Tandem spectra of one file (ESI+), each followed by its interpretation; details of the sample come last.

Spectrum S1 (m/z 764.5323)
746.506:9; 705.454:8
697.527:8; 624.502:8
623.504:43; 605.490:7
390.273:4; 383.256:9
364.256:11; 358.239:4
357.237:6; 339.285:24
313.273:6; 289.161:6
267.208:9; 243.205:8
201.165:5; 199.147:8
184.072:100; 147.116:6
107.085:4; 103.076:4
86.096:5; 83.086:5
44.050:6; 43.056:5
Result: Fragments with one fitting formula: 86.096 C5H12N+, 44.050 C2H6N+. No confident formula. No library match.

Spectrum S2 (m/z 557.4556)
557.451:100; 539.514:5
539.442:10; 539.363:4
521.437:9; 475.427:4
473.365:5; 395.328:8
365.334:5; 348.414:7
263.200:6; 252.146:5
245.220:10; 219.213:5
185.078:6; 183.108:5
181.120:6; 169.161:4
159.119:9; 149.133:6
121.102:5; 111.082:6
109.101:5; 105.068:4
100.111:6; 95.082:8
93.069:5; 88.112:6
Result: Ion formula probably C36H61O4+.

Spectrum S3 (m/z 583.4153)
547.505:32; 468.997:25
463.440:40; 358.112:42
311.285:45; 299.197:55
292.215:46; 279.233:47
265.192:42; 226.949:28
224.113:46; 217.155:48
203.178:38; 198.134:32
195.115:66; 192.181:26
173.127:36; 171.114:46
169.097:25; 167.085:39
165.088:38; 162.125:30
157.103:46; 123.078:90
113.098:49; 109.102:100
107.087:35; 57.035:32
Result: Fragments with one fitting formula: 109.102 C8H13+, 107.087 C8H11+. No confident formula. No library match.

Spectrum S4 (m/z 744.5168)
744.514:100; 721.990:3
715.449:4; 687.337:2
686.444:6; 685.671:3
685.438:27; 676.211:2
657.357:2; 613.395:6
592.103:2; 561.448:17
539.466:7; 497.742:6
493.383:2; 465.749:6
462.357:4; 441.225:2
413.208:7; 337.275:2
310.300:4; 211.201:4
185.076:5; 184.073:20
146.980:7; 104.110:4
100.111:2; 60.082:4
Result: Tentatively the lipid PC 32:3;O (C40H74NO9P, [M+H]+). Confidence 0.59.
Peaks:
- 60.082 = C3H10N+
- 100.111 = C6H14N+
- 146.980 = C3HNO6+•
- 184.073 = C5H15NO4P+
- 337.275 = C21H37O3+
- 413.208 = C21H34O6P+
- 441.225 = C19H38O9P+
- 462.357 = C28H48NO4+
- 493.383 = C30H54O3P+
- 539.466 = C33H63O5+
- 561.448 = C35H61O5+
- 685.438 = C37H66O9P+
- 744.514 = C40H75NO9P+ precursor

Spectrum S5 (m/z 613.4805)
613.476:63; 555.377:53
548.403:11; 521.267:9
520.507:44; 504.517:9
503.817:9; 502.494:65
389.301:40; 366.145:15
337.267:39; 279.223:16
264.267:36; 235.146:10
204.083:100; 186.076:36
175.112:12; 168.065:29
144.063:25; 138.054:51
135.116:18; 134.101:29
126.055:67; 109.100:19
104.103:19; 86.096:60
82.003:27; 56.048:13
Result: Fragments with one fitting formula: 126.055 C6H8NO2+, 86.096 C5H12N+, 56.048 C3H6N+. No confident formula. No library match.

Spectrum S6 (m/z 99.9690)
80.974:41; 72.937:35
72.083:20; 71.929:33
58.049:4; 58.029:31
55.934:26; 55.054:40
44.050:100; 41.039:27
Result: No confident formula. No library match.

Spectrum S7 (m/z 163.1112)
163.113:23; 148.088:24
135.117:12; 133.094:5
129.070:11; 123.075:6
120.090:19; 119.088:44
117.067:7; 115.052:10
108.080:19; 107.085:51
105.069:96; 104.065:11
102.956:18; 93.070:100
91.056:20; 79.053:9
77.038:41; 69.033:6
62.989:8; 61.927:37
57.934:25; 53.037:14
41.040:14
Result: Likely formula C11H14O ([M+H]+, ion C11H15O+). Confidence 0.81.
Ranked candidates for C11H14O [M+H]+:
- CC1=CC2=CC(=O)CCC2CC1, p=0.23
- something else, p=0.77
Peaks:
- 69.033 = C4H5O+
- 77.038 = C6H5+
- 79.053 = C6H7+
- 93.070 = C7H9+
- 105.069 = C8H9+
- 107.085 = C8H11+
- 129.070 = C10H9+
- 135.117 = C10H15+
- 148.088 = C10H12O+•
- 163.113 = C11H15O+ precursor

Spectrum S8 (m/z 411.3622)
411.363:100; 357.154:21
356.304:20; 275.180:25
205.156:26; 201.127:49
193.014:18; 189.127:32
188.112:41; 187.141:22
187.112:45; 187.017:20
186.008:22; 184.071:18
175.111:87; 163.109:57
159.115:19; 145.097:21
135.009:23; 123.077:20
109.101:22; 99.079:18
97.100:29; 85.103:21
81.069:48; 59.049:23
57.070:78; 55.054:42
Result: Ion formula probably C29H47O+. Likely class: Steroids and steroid derivatives. Confidence 0.75.
Ranked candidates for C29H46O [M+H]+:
- Stigmasta-4,6-dien-3-one, CCC(CCC(C)C1CCC2C3C=CC4=CC(=O)CCC4(C)C3CCC12C)C(C)C, p=0.08
- CCC(C=CC(C)C1CCC2C3CC(=O)C4=CCCCC4(C)C3CCC12C)C(C)C, p=0.06
- CCC(CCC(C)C1CCC2C3=CCC4CC(=O)CCC4(C)C3=CCC21C)C(C)C, p=0.03
- something else, p=0.83
Peaks:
- 55.054 = C4H7+
- 57.070 = C4H9+
- 59.049 = C3H7O+
- 81.069 = C6H9+
- 97.100 = C7H13+
- 99.079 = C6H11O+
- 109.101 = C8H13+
- 175.111 = C12H15O+
- 187.112 = C13H15O+
- 189.127 = C13H17O+
- 201.127 = C14H17O+
- 411.363 = C29H47O+ precursor

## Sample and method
Sample origin: Homo sapiens
MS platform: 6545 Q-TOF LC/MS
Study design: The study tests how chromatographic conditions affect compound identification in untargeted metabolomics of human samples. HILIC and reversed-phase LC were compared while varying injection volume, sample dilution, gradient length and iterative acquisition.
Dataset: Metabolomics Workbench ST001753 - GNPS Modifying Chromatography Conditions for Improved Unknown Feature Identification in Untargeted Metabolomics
